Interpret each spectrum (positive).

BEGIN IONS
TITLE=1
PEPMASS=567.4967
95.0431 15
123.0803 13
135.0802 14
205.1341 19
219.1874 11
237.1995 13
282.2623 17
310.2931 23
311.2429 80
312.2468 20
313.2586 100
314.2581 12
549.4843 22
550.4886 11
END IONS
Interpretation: Precursor loses H2O to 549.4843. Low-mass fragments fit 135.0802 C9H11O+, 123.0803 C8H11O+. tR 5.1 min.

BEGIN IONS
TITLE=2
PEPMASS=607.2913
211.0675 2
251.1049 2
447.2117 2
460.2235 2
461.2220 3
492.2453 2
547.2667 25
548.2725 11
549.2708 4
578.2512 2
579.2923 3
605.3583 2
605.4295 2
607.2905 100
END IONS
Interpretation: Best ion formula, uncertain: C36H39N4O5+. This scan alone may not settle the call. tR 4.8 min.

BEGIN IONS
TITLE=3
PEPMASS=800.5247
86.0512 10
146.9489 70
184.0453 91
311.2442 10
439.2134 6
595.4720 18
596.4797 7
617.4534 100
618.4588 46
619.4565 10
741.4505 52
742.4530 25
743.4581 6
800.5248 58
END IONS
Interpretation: Best ion formula, uncertain: C44H76NNaO8P+. tR 5.0 min.

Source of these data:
Organism: Pseudo-nitzschia multistriata
Mass spectrometer: impact HD
Preparation in this study: Cells dried and extracted with methanol; supernatants extracted by C18 solid phase extraction and eluted with methanol. UPLC Kinetex C18 column, Bruker Maxis Impact Q-TOF, ESI positive mode.
Material: cells (endometabolome)
Title: Pseudo-nitzschia multistriata
MassIVE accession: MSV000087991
